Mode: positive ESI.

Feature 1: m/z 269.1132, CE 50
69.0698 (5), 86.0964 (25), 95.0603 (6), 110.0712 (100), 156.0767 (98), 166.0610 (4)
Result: By mass alone: 110.0712 C5H8N3+, 95.0603 C5H7N2+, 86.0964 C5H12N+, 69.0698 C5H9+. Commonly read as 110.0712 (histidine immonium), 86.0964 (leucine or isoleucine immonium), though other structures fit. The spectrum may be mixed. Eluted at 10.2 min.

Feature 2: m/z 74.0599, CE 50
56.0494 (83, C3H6N+ loss of H2O), 57.0334 (46, C3H5O+ loss of NH3), 74.0599 (100, C3H8NO+ precursor)
Result: Ion C3H8NO+, likely [M+H]+ of C3H7NO; structure open. Eluted at 10.3 min.
Structure candidates for C3H7NO [M+H]+, most likely first: Aminoacetone, CC(=O)CN 39%; Propanamide, CCC(N)=O 9%; 2-aminoprop-2-en-1-ol, C=C(N)CO 3%; none of these 49%

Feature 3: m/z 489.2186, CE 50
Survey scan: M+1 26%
70.0650 (100, C4H8N+), 84.0810 (21, C5H10N+), 95.0986 (14), 175.9364 (14), 245.1157 (15, C13H15N3O2+•)
Result: Ion C20H33N4O10+, likely [2M+H]+ of C10H16N2O5; structure open. Another ion of the same compound would help confirm this. Eluted at 10.3 min.

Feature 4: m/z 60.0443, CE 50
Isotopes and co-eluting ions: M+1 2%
42.0338 (34, C2H4N+ loss of H2O), 43.0178 (8, C2H3O+ loss of NH3), 60.0443 (100, C2H6NO+ precursor)
Result: Ion formula C2H6NO+; adduct and structure open. Possibly formed in the source. Eluted at 10.2 min.

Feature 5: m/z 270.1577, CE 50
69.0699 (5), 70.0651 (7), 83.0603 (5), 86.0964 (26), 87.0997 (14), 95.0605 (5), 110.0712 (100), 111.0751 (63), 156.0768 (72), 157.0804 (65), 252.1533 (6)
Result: By mass alone: 156.0768 C6H10N3O2+, 110.0712 C5H8N3+, 95.0605 C5H7N2+, 86.0964 C5H12N+, 83.0603 C4H7N2+, 70.0651 C4H8N+, 69.0699 C5H9+. Commonly read as 110.0712 (histidine immonium), 86.0964 (leucine or isoleucine immonium), though other structures fit. The spectrum may be mixed. Eluted at 10.3 min.

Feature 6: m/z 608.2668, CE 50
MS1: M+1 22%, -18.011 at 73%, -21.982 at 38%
70.0652 (17, C4H8N+), 84.0441 (13, C4H6NO+), 86.0599 (100, C4H8NO+), 87.9087 (14), 92.0938 (12), 120.0806 (95, C8H10N+), 124.9224 (13), 130.0501 (36, C5H8NO3+), 143.0821 (46, C6H11N2O2+), 147.0763 (35, C5H11N2O3+), 171.0763 (53, C7H11N2O3+), 290.1512 (15, C17H22O4+•), 294.1444 (17, C14H20N3O4+), 318.1455 (26), 464.2177 (16), 594.1475 (12)
Result: Ion C26H38N7O10+, likely [M+H]+ of C26H37N7O10; structure open. Eluted at 10.3 min.

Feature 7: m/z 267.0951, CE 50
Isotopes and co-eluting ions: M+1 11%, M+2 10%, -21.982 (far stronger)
95.0606 (29, C5H7N2+), 95.0994 (25), 108.0566 (24, C7H8O+•), 110.0707 (33), 120.0811 (36, C8H10N+), 138.0532 (28, C5H9NNaO2+), 151.0321 (26), 152.0313 (46, C5H7NNaO3+), 170.0428 (100, C5H9NNaO4+ loss of C5H7NO), 267.0934 (57, C10H16N2NaO5+ precursor)
Result: Best ion formula, uncertain: C10H16N2NaO5+. Eluted at 10.3 min.
Structure candidates for C10H16N2O5 [M+Na]+, most likely first: Glu-Pro, NC(CCC(=O)O)C(=O)N1CCCC1C(=O)O 11%; gamma-Glutamylproline, NC(CCC(=O)N1CCCC1C(=O)O)C(=O)O 6%; none of these 83%

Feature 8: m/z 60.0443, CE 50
42.0337 (25, C2H4N+ loss of H2O), 43.0178 (14, C2H3O+ loss of NH3), 60.0443 (100, C2H6NO+ precursor)
Result: Ion formula C2H6NO+; adduct and structure open. Possibly formed in the source. Eluted at 10.3 min.

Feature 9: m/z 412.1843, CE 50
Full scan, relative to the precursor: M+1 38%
69.0698 (8, C5H9+), 70.0651 (15, C4H8N+), 86.0964 (100, C5H12N+), 199.1807 (9, C11H23N2O+), 201.1239 (6, C9H17N2O3+)
Result: Best ion formula, uncertain: C15H31N3O8P+. Eluted at 10.3 min.

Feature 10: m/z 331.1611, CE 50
70.0650 (100, C4H8N+), 84.0807 (45, C5H10N+), 86.0962 (7, C5H12N+), 127.0866 (9, C6H11N2O+), 129.1021 (25, C6H13N2O+), 155.0825 (8), 203.1034 (20, C8H15N2O4+)
Result: Ion C13H23N4O6+, likely [M+H]+ of C13H22N4O6; structure open. Likely class: Polypeptides. Eluted at 10.3 min.

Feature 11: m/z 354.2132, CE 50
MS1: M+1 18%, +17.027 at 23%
72.0808 (71, C4H10N+), 76.0234 (5), 80.0703 (6), 84.0807 (11, C5H10N+), 90.8671 (5), 95.0606 (6, C5H7N2+), 110.0713 (100, C5H8N3+), 111.1527 (5), 156.0767 (78, C6H10N3O2+), 194.9416 (6), 255.1461 (8)
Result: [M+H]+ of C16H27N5O4; a weak lead is CC(C)C(N)C(=O)NC(C(=O)NC(Cc1cnc[nH]1)C(=O)O)C(C)C or something close to it. Eluted at 10.2 min.
Structure candidates for C16H27N5O4 [M+H]+, most likely first: CC(C)C(N)C(=O)NC(C(=O)NC(Cc1cnc[nH]1)C(=O)O)C(C)C 63%; none of these 37%

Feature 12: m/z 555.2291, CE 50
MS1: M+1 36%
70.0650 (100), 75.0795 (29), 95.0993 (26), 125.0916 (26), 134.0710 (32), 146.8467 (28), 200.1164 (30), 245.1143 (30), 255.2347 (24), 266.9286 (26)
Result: By mass alone: 134.0710 C7H8N3+, 70.0650 C4H8N+. Commonly read as 70.0650 (proline immonium), though other structures fit. Eluted at 10.3 min.

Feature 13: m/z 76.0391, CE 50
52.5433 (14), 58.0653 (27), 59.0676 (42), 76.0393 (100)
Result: Best ion formula, uncertain: C2H6NO2+. Eluted at 10.3 min.

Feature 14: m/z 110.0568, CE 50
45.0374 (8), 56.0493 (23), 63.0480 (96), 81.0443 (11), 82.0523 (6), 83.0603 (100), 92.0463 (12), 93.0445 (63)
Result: By mass alone: 81.0443 C4H5N2+, 56.0493 C3H6N+. The spectrum may be mixed. Eluted at 10.2 min.

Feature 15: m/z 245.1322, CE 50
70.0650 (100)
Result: [M+H]+ of C10H17N3O4; probably Pro-Gln, NC(=O)CCC(NC(=O)C1CCCN1)C(=O)O or a near isomer. The selected precursor is its M+1 isotope peak. The spectrum may be mixed. Eluted at 10.3 min.

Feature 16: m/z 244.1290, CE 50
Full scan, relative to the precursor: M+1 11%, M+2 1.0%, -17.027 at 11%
70.0650 (100, C4H8N+), 84.0443 (6, C4H6NO+), 130.0498 (11, C5H8NO3+), 147.0764 (13, C5H11N2O3+ loss of C5H7NO)
Result: [M+H]+ of C10H17N3O4; probably Pro-Gln, NC(=O)CCC(NC(=O)C1CCCN1)C(=O)O or a near isomer. Eluted at 10.2 min.
Structure candidates for C10H17N3O4 [M+H]+, most likely first: Pro-Gln, NC(=O)CCC(NC(=O)C1CCCN1)C(=O)O 83%; none of these 17%

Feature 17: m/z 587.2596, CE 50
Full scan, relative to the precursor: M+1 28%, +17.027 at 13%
70.0650 (100, C4H8N+), 84.0441 (5, C4H6NO+), 86.0964 (4, C5H12N+), 115.0867 (6, C5H11N2O+), 127.0868 (7, C6H11N2O+), 140.0822 (7, C6H10N3O+), 158.0926 (8, C6H12N3O2+), 167.0814 (5), 175.1194 (6, C6H15N4O2+), 195.0764 (7), 212.1411 (4), 229.1296 (5, C9H17N4O3+), 255.1446 (16), 270.1602 (5), 312.1665 (9, C13H22N5O4+), 386.2147 (17, C15H28N7O5+), 496.2404 (8, C22H34N5O8+ loss of CH5N3S), 523.1628 (4), 523.2624 (87, C22H35N8O7+ loss of CH4OS), 587.2607 (7, C23H39N8O8S+ precursor)
Result: Ion C23H39N8O8S+, likely [M+H]+ of C23H38N8O8S; structure open. Eluted at 10.2 min.
Structure candidates for C23H38N8O8S [M+H]+, most likely first: CS(=O)CCC(NC(=O)C1CCC(=O)N1)C(=O)NCC(=O)N1CCCC1C(=O)NC(CCCNC(=N)N)C(=O)O (in silico) 16%; none of these 84%

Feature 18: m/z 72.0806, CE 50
55.0542 (100, C4H7+ loss of NH3), 57.0573 (13), 72.0807 (94, C4H10N+ precursor)
Result: Ion formula C4H10N+; adduct and structure open. Possibly formed in the source. Eluted at 10.2 min.

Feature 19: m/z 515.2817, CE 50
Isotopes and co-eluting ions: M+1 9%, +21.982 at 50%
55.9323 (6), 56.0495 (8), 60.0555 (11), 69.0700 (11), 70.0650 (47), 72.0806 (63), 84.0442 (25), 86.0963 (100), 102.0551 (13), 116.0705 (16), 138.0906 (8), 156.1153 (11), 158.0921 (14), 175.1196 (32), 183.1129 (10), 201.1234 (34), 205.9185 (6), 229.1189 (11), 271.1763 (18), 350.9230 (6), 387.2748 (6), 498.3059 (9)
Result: Tentative formulas, best first: C22H39N6O8+ 0.23. By mass alone: 158.0921 C6H12N3O2+, 116.0705 C5H10NO2+, 102.0551 C4H8NO2+, 86.0963 C5H12N+, 84.0442 C4H6NO+, 72.0806 C4H10N+, 70.0650 C4H8N+, 69.0700 C5H9+, 56.0495 C3H6N+. Commonly read as 86.0963 (leucine or isoleucine immonium), 84.0442 (glutamate or glutamine fragment), 70.0650 (proline immonium), though other structures fit. Eluted at 10.3 min.

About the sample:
Mass spectrometer: Thermo Orbitrap Exploris 240
Run type: pooled QC
This injection: material: Bacterial cells
Dataset: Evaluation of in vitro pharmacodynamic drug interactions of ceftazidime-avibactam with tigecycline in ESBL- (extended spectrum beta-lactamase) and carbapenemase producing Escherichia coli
